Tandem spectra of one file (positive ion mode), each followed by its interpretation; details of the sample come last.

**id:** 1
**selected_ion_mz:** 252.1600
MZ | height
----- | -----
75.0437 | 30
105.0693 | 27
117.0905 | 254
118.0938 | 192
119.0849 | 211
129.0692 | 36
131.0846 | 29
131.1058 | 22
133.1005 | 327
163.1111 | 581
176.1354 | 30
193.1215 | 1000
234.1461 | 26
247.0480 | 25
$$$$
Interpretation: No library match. No confident formula. Low-mass fragments fit 163.1111 C11H15O+, 133.1005 C10H13+, 119.0849 C9H11+, 117.0905 C6H13O2+. Eluted at 267 s.

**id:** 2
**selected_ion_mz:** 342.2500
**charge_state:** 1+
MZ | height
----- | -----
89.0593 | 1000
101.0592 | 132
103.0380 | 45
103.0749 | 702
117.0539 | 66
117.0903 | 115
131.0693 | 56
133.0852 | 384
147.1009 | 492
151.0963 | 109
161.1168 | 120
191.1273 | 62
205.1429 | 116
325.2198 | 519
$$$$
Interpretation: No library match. No confident formula. Low-mass fragments fit 151.0963 C6H15O4+, 133.0852 C6H13O3+, 131.0693 C6H11O3+, 117.0903 C6H13O2+, 117.0539 C5H9O3+, 103.0749 C5H11O2+, 101.0592 C5H9O2+, 89.0593 C4H9O2+. Commonly read as 133.0852 (polyethylene glycol unit), 89.0593 (polyethylene glycol unit), though other structures fit. Eluted at 267 s.

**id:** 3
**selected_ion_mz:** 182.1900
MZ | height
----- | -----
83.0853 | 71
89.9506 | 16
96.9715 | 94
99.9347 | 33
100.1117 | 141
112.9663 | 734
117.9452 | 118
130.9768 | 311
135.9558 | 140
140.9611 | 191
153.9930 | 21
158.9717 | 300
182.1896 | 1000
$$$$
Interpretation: Ion formula probably C12H24N+. Some main peaks are unassigned, so the spectrum may be mixed. Eluted at 280 s.

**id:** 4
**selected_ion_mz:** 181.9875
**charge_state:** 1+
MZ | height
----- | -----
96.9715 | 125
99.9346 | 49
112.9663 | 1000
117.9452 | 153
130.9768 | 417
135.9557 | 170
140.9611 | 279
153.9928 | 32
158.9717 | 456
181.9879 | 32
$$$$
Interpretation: Reads as inorganic or metal-containing ion. Estimated probability 0.80. Eluted at 289 s.

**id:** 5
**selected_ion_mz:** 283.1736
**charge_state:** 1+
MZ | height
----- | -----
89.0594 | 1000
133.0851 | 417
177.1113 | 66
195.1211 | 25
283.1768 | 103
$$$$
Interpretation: [M+H]+ of C12H26O7, probably Hexaethylene glycol, OCCOCCOCCOCCOCCOCCO. Likely class: Organooxygen compounds. Estimated probability 0.83. Eluted at 165 s.
Peak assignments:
- 89.0594 C4H9O2+ (*CCOCCO)
- 133.0851 C6H13O3+ (*CCOCCOCCO)
- 177.1113 C8H17O4+ (*CCOCCOCCOCCO)
- 283.1768 C12H27O7+ precursor
Possible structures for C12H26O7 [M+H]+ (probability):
- Hexaethylene glycol, OCCOCCOCCOCCOCCOCCO, p=0.83
- none of these, p=0.17

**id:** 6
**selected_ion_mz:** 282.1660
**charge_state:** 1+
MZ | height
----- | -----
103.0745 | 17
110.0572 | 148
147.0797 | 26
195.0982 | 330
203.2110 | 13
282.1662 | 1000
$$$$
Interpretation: Likely formula C13H25NO4 ([M+Na]+, ion C13H25NNaO4+). Estimated probability 0.78. Eluted at 243 s.
Peak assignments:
- 103.0745 C5H11O2+
- 110.0572 C4H9NNaO+
- 147.0797 C10H11O+
- 195.0982 C9H16NaO3+ loss of C4H9NO
- 282.1662 C13H25NNaO4+ precursor

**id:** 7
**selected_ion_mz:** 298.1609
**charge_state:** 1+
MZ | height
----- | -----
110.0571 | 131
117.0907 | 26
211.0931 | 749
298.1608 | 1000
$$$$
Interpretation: Ion formula probably C13H25NNaO5+. Likely class: Carboxylic acids and derivatives. Estimated probability 0.73. Eluted at 261 s.
Peak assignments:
- 110.0571 C4H9NNaO+
- 211.0931 C9H16NaO4+ loss of C4H9NO
- 298.1608 C13H25NNaO5+ precursor

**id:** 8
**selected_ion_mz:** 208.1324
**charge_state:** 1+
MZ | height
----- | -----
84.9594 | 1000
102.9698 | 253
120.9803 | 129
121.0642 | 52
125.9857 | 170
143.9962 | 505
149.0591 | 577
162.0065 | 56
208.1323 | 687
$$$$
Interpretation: Ion formula probably C12H18NO2+. Some main peaks are unassigned, so the spectrum may be mixed. Eluted at 163 s.

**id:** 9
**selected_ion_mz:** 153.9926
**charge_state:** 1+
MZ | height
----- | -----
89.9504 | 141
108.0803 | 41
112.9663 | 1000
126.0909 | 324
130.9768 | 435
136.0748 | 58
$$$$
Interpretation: Reads as inorganic or metal-containing ion. Estimated probability 0.80. Eluted at 152 s.

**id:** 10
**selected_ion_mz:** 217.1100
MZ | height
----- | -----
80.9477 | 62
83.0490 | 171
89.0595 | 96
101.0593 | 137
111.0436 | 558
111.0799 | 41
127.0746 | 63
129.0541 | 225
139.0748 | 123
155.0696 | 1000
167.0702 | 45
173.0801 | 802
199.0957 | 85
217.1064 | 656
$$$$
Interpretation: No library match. No confident formula. Low-mass fragments fit 83.0490 C5H7O+. Eluted at 274 s.

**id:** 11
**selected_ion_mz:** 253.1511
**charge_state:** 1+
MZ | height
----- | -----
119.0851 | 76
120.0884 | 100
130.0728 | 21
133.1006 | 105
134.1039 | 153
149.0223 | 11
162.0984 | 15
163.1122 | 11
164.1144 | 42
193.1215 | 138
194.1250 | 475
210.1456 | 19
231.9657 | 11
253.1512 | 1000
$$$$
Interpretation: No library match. No confident formula. Eluted at 260 s.

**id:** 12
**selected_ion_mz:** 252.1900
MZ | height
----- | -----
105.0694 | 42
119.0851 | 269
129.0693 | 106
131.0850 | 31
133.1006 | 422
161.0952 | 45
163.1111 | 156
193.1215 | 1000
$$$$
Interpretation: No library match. No confident formula. Eluted at 258 s.

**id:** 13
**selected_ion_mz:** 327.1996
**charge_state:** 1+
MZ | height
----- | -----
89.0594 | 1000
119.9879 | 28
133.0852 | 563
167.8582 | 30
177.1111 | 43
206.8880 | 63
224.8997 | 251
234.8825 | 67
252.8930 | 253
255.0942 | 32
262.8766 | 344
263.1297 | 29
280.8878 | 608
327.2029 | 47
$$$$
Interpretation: Tentatively heptaethylene glycol, OCCOCCOCCOCCOCCOCCOCCO (C14H30O8, [M+H]+). Estimated probability 0.63. Eluted at 192 s.
Peak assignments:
- 89.0594 C4H9O2+
- 133.0852 C6H13O3+
- 177.1111 C8H17O4+
- 327.2029 C14H31O8+ precursor
Possible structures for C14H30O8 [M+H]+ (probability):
- heptaethylene glycol, OCCOCCOCCOCCOCCOCCOCCO, p=0.63
- none of these, p=0.37

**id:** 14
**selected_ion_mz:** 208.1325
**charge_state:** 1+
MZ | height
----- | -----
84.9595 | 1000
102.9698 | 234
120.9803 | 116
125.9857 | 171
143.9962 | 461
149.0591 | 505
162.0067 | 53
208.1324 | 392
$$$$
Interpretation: Ion formula probably C12H18NO2+. Some main peaks are unassigned, so the spectrum may be mixed. Eluted at 134 s.

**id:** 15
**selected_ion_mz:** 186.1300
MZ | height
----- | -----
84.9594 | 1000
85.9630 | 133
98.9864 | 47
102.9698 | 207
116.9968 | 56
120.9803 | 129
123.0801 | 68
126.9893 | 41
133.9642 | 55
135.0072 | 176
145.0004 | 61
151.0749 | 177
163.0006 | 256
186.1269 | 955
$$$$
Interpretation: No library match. No confident formula. Eluted at 157 s.

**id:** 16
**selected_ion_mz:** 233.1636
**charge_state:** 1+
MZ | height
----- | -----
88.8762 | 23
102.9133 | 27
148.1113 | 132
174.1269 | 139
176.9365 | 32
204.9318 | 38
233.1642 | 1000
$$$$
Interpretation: Likely formula C14H20N2O ([M+H]+, ion C14H21N2O+). Estimated probability 0.72. Eluted at 157 s.
Peak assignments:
- 148.1113 C10H14N+ loss of C4H7NO
- 174.1269 C12H16N+ loss of C2H5NO
- 233.1642 C14H21N2O+ precursor

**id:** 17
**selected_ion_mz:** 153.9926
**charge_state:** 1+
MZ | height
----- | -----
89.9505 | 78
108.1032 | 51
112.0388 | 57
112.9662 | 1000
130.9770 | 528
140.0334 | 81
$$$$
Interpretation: Reads as inorganic or metal-containing ion. Estimated probability 0.80. Eluted at 189 s.

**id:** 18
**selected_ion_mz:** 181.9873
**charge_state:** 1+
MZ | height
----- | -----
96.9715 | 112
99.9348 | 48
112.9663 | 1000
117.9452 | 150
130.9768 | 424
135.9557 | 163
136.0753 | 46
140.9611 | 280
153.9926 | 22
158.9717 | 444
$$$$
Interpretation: Reads as inorganic or metal-containing ion. Estimated probability 0.80. Eluted at 147 s.

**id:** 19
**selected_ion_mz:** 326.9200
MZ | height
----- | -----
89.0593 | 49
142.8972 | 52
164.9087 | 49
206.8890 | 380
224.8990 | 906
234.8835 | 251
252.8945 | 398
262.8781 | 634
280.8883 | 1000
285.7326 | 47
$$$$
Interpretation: Reads as inorganic or metal-containing ion. Estimated probability 0.80. Eluted at 147 s.

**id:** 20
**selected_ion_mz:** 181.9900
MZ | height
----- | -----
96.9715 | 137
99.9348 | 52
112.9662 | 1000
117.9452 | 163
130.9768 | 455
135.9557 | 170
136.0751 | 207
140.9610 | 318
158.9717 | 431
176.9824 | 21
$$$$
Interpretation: Reads as inorganic or metal-containing ion. Estimated probability 0.80. Eluted at 155 s.

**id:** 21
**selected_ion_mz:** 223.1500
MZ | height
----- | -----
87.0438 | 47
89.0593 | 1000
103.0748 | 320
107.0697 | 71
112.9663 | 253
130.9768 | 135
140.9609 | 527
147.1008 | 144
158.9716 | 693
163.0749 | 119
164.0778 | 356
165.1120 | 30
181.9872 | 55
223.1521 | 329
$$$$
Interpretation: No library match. No confident formula. Neutral losses: C3H9N to 164.0778. Low-mass fragments fit 147.1008 C7H15O3+. Eluted at 186 s.

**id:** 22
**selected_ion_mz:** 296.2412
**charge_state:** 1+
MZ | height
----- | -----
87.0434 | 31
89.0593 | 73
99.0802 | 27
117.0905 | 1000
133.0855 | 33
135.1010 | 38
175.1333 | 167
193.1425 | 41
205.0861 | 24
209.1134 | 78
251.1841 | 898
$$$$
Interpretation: Tentatively CCOCC(C)OCC(C)OCC(C)OCC(C)O (C14H30O5, [M+NH4]+). Estimated probability 0.62. Eluted at 266 s.
Peak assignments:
- 89.0593 C4H9O2+
- 117.0905 C6H13O2+
- 193.1425 C9H21O4+
- 251.1841 C12H27O5+ loss of C2H7N
Possible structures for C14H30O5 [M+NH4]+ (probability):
- CCOCC(C)OCC(C)OCC(C)OCC(C)O, p=0.62
- 2-[2-[2-(2-ethoxypropoxy)propoxy]propoxy]propan-1-ol, CCOC(C)COC(C)COC(C)COC(C)CO, p=0.06
- none of these, p=0.32

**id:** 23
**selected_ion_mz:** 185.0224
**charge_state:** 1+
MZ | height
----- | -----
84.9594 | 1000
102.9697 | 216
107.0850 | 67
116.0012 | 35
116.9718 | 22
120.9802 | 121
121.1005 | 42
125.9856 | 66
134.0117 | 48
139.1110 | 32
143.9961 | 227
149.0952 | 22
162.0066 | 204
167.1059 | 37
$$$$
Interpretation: Reads as calcium adduct ion (CaC5H9N2O3+). Estimated probability 0.93. Eluted at 266 s.

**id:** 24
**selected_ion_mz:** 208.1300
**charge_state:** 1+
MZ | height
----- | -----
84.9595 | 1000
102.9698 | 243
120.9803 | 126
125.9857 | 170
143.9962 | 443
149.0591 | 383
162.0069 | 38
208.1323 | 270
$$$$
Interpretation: The ion is C10H19NNaO2+. This ion alone may not settle the call. Some main peaks are unassigned, so the spectrum may be mixed. Eluted at 128 s.

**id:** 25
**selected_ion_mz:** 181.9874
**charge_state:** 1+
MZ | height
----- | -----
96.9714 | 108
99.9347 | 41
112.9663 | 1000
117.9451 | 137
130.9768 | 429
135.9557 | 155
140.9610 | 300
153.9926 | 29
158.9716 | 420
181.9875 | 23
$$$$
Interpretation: Reads as inorganic or metal-containing ion. Estimated probability 0.80. Eluted at 256 s.

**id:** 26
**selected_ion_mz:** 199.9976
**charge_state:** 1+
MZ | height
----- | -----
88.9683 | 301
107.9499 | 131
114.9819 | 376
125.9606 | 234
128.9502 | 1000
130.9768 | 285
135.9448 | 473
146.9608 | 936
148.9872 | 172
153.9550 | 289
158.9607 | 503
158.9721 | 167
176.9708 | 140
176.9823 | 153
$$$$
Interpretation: Reads as inorganic or metal-containing ion. Estimated probability 0.80. Eluted at 158 s.

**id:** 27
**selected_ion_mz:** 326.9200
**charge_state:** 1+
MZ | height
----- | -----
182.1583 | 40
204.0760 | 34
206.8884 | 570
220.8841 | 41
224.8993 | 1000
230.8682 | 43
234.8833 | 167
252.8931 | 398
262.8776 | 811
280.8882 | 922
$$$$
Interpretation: Reads as inorganic or metal-containing ion. Estimated probability 0.80. Eluted at 204 s.

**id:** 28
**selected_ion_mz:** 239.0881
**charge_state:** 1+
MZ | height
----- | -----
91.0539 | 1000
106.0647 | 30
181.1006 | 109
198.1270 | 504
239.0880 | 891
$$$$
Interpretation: [M+Na]+ of C10H16O5, probably Lactone G (AA-DEG), O=C1CCCCC(=O)OCCOCCO1. This ion alone may not settle the call. Estimated probability 0.78. Eluted at 276 s.
Peak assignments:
- 91.0539 C7H7+
- 239.0880 C10H16NaO5+ precursor

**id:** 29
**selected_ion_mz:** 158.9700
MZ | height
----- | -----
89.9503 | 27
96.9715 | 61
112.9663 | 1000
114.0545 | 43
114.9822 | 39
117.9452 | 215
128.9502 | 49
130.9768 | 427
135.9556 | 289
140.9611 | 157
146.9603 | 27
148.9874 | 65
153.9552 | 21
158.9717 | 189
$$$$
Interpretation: Reads as inorganic or metal-containing ion. Estimated probability 0.65. Eluted at 159 s.

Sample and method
Mass spectrometer: Q Exactive
Run type: blank
Method: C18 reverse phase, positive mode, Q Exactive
Dataset: Soil DOM
Repository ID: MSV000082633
